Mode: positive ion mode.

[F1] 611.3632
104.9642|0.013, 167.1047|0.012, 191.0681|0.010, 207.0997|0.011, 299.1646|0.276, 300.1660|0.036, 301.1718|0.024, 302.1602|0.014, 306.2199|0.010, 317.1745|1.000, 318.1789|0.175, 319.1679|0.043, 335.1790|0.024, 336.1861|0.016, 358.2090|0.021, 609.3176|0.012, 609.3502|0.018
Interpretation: Best ion formula, uncertain: C28H60NaO8S2+. (p = 0.67). Elutes at 4.6 min.

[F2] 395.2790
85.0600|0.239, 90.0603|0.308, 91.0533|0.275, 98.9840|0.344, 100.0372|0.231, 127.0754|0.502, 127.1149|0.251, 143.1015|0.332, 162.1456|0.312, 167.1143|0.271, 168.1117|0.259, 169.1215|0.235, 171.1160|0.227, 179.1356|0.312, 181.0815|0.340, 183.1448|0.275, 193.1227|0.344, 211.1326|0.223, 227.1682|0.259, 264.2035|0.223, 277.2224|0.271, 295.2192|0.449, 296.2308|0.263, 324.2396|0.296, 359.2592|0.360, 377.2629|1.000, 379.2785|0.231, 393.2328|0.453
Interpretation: Best ion formula, uncertain: C23H39O5+. Some main peaks are unassigned, so the spectrum may be mixed. Elutes at 4.6 min.

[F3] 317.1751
97.0989|0.061, 109.0983|0.043, 111.1149|0.158, 126.1358|0.100, 149.0558|0.290, 151.0409|0.106 <C5H11O3S+>, 165.0588|0.115 <C6H13O3S+>, 193.0900|0.278 <C8H17O3S+>, 203.1033|0.109, 203.1482|0.134, 203.1734|0.113, 207.0996|0.190, 207.1379|0.118, 210.8022|0.091, 223.1518|0.131 <C14H23S+ (H7NaO4 lost)>, 235.2020|0.075 <C14H28NaO+ (H2O3S lost)>, 237.0484|0.113, 259.1701|0.111 <C14H27O2S+ (H3NaO2 lost)>, 259.1946|0.109, 271.2134|0.131, 277.1924|0.120, 281.2024|0.113, 297.2059|0.233, 299.1660|1.000 <C14H28NaO3S+ (H2O lost)>, 300.1699|0.344, 301.1610|0.380, 317.1755|0.762 <C14H30NaO4S+ precursor>
Interpretation: Best ion formula, uncertain: C14H30NaO4S+. Another ion of the same compound would help confirm this. (p = 0.85). Elutes at 4.6 min.

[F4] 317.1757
97.1038|0.076, 113.1309|0.126 <C8H17+>, 125.1298|0.086, 149.0575|0.116, 151.0916|0.075, 162.1405|0.092, 165.0549|0.160 <C9H9O3+>, 173.0704|0.051, 175.1121|0.071 <C12H15O+>, 179.0741|0.065, 199.1447|0.076, 207.1095|0.072, 216.1129|0.058, 221.1180|0.092 <C13H17O3+ (C6H8O lost)>, 227.1800|0.044 <C17H23+ (C2H2O4 lost)>, 241.1555|0.079, 245.1394|0.092, 259.1505|0.048, 273.1373|0.068, 276.3053|0.032, 277.1816|0.061, 279.1987|0.040, 299.1284|0.096, 299.1631|1.000 <C19H23O3+ (H2O lost)>, 300.0131|0.024, 300.1701|0.422, 301.1628|0.061, 317.1760|0.451 <C19H25O4+ precursor>
Interpretation: The ion is C19H25O4+. This scan alone may not settle the call. (p = 0.91). Elutes at 4.6 min.

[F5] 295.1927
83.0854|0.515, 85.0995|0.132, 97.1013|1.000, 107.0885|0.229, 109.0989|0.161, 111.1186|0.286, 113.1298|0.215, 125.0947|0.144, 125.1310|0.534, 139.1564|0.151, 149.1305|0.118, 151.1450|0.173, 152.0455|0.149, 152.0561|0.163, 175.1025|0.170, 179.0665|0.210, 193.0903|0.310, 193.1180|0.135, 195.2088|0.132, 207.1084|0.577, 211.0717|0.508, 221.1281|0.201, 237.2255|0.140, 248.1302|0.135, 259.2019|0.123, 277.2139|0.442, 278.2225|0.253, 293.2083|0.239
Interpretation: Best ion formula, uncertain: C14H31O4S+. Some main peaks are unassigned, so the spectrum may be mixed. Elutes at 4.6 min.

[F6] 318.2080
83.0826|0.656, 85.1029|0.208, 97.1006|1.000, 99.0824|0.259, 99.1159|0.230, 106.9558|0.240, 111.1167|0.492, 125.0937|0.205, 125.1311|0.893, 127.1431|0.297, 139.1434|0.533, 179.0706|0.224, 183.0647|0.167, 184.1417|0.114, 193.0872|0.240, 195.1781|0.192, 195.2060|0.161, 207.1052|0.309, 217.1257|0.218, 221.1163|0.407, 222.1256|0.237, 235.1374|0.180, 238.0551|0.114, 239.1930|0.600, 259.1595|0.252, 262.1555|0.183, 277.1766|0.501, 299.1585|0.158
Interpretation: Best ion formula, uncertain: C16H32NO3S+. This scan alone may not settle the call. Elutes at 4.9 min.

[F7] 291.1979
81.0700|0.015, 95.0865|0.033, 97.1004|0.040, 107.0839|0.010, 111.1129|0.011, 123.1202|0.011, 126.1381|0.013, 135.1210|0.011, 193.1188|0.014, 245.1942|0.048 <C14H29OS+ (CH2O2 lost)>, 248.1949|0.017, 273.1880|1.000 <C15H29O2S+ (H2O lost)>, 274.1915|0.123, 275.1947|0.019, 291.1992|0.146 <C15H31O3S+ precursor>
Interpretation: Likely formula C15H30O3S ([M+H]+, ion C15H31O3S+). (p = 0.77). Elutes at 4.7 min.

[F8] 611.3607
108.0465|0.080, 123.0373|0.069, 127.0742|0.059 <C7H11O2+>, 127.1067|0.058, 177.1237|0.128, 191.1378|0.090, 227.1246|0.060, 240.2295|0.073, 248.0815|0.080, 279.1046|0.055 <C11H19O8+>, 299.1625|0.181 <C19H23O3+>, 317.1733|1.000 <C19H25O4+>, 318.1758|0.171, 326.1977|0.059, 337.1952|0.086, 350.2073|0.046, 351.1472|0.049, 352.1634|0.065, 357.1324|0.058, 364.1820|0.060, 365.2724|0.046, 456.2166|0.090, 542.3070|0.052, 568.3439|0.086, 596.2877|0.052, 608.2509|0.070, 608.3719|0.051, 611.3560|0.048 <C29H55O13+ precursor>
Interpretation: The ion is C29H55O13+. This scan alone may not settle the call. (p = 0.94). Elutes at 4.6 min.

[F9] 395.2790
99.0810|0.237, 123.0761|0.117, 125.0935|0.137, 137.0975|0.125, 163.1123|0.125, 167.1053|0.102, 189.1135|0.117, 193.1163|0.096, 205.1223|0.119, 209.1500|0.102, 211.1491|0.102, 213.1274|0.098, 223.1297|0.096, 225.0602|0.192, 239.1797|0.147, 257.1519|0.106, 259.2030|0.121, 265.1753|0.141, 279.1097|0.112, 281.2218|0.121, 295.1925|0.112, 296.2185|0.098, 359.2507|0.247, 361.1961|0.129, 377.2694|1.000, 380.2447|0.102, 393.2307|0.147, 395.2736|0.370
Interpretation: Best ion formula, uncertain: C23H39O5+. Elutes at 4.5 min.

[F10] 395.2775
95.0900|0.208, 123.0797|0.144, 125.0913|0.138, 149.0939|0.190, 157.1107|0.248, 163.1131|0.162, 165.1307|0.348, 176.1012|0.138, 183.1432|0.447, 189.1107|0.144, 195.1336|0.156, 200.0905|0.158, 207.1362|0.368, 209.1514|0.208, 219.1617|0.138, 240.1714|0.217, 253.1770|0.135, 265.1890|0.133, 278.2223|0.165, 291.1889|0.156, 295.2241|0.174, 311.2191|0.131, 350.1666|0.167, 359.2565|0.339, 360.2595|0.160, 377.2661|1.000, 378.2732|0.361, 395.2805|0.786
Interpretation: The ion is C23H39O5+. This scan alone may not settle the call. Elutes at 4.6 min.

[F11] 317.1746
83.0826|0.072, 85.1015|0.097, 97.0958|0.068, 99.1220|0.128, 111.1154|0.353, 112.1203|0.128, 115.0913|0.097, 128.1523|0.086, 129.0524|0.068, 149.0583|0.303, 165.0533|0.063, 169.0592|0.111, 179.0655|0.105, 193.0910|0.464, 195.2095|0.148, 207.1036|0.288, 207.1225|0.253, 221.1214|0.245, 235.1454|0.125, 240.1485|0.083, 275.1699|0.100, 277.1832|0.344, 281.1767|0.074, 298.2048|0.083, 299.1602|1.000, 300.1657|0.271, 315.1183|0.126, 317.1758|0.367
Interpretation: Best ion formula, uncertain: C19H25O4+. Elutes at 4.5 min.

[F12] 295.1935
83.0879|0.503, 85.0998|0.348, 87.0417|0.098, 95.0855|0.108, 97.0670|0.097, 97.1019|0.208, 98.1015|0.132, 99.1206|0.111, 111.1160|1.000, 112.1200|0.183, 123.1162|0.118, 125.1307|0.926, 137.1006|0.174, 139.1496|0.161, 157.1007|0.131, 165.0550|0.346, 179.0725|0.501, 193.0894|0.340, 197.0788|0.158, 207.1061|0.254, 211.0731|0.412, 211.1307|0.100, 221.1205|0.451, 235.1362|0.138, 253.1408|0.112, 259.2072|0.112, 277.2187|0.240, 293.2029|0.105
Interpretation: Best ion formula, uncertain: C14H31O4S+. Elutes at 4.6 min.

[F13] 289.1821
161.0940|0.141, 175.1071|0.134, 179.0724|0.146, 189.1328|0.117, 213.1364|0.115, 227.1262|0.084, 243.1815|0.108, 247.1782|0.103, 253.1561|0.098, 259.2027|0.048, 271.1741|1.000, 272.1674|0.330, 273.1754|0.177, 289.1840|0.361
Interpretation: Best ion formula, uncertain: C15H29O3S+. This scan alone may not settle the call. Elutes at 4.5 min.

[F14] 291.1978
111.1167|0.012, 163.1463|0.012, 209.1872|0.013, 245.1951|0.053, 273.1871|1.000 <C15H29O2S+ (H2O lost)>, 274.1905|0.177, 275.1915|0.031, 291.1979|0.218 <C15H31O3S+ precursor>
Interpretation: Likely formula C15H30O3S ([M+H]+, ion C15H31O3S+). (p = 0.78). Elutes at 4.8 min.

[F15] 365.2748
99.0374|0.013, 126.0506|0.083, 240.2310|0.099 <C15H30NO+>, 241.2346|0.022, 262.2107|0.035, 307.2697|0.129 <C17H36N2NaO+ (C2H2O2 lost)>, 308.2728|0.022, 309.2050|0.008, 321.2778|0.018, 365.2756|1.000 <C19H38N2NaO3+ precursor>
Interpretation: [M+Na]+ of C19H38N2O3; a weak lead is Lauramidopropyl betaine, CCCCCCCCCCCC(=O)NCCC[N+](C)(C)CC(=O)[O-] or something close to it. This scan alone may not settle the call. (p = 0.56). Elutes at 4.7 min.
Candidates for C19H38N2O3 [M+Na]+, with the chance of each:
  Lauramidopropyl betaine, CCCCCCCCCCCC(=O)NCCC[N+](C)(C)CC(=O)[O-] 0.56
  none of these 0.44

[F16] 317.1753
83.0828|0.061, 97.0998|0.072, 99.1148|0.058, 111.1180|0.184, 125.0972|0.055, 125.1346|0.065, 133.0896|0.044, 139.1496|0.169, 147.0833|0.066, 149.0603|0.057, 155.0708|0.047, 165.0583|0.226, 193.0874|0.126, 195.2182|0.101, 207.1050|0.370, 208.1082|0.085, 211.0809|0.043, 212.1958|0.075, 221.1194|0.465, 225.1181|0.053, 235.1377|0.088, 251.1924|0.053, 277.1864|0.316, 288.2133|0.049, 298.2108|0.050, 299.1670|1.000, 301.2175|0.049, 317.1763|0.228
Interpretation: Best ion formula, uncertain: C19H25O4+. This scan alone may not settle the call. Elutes at 4.6 min.

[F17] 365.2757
85.9980|0.035, 126.0364|0.014, 126.0543|0.057 <C6H8NO2+>, 173.1106|0.019, 183.1783|0.027, 189.1220|0.006, 200.1014|0.027, 223.1507|0.020, 240.2317|0.176 <C15H30NO+>, 241.2274|0.021 <C14H29N2O+>, 262.2135|0.107, 262.7718|0.006, 270.1750|0.017, 287.1649|0.026, 307.2694|0.281 <C17H36N2NaO+ (C2H2O2 lost)>, 308.2678|0.037, 328.1885|0.018, 365.2777|1.000 <C19H38N2NaO3+ precursor>
Interpretation: Likely Lauramidopropyl betaine, CCCCCCCCCCCC(=O)NCCC[N+](C)(C)CC(=O)[O-] or a close isomer (C19H38N2O3, [M+Na]+). Likely class: Carboxylic acids and derivatives. (p = 0.90). Elutes at 4.7 min.
Candidates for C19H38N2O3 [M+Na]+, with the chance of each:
  Lauramidopropyl betaine, CCCCCCCCCCCC(=O)NCCC[N+](C)(C)CC(=O)[O-] 0.90
  none of these 0.10

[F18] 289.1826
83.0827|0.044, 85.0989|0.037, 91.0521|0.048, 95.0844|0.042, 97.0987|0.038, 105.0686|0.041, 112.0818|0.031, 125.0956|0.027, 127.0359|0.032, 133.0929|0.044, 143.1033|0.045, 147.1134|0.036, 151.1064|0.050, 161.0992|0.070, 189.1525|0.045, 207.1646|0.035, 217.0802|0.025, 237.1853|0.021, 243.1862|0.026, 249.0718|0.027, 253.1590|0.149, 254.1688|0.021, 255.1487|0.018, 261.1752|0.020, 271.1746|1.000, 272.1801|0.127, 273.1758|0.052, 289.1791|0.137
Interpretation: Best ion formula, uncertain: C15H29O3S+. This scan alone may not settle the call. Elutes at 4.5 min.

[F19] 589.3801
85.1000|0.162 <C6H13+>, 97.0982|0.129, 111.1121|0.180, 139.1474|0.215 <C10H19+>, 145.0994|0.124 <C11H13+>, 151.1085|0.160, 165.0594|0.124, 166.0515|0.089, 179.0716|0.380 <C7H15O3S+>, 180.0822|0.147, 193.0919|0.180, 194.0972|0.192, 207.1019|0.775 <C12H15O3+>, 221.1211|0.552 <C10H21O3S+>, 226.1285|0.152, 235.1342|0.365 <C11H23O3S+>, 240.2319|0.124, 277.1802|1.000, 278.1758|0.253, 290.1750|0.119, 293.2021|0.119, 310.0778|0.129, 343.2877|0.160, 351.1480|0.294, 369.2320|0.104 <C17H37O6S+>, 533.3143|0.109, 555.2440|0.142, 573.3602|0.081
Interpretation: Best ion formula, uncertain: C28H61O8S2+. Another ion of the same compound would help confirm this. (p = 0.62). Elutes at 4.7 min.

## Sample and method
Organism or sample type: Homo sapiens
Instrument: maXis
Preparation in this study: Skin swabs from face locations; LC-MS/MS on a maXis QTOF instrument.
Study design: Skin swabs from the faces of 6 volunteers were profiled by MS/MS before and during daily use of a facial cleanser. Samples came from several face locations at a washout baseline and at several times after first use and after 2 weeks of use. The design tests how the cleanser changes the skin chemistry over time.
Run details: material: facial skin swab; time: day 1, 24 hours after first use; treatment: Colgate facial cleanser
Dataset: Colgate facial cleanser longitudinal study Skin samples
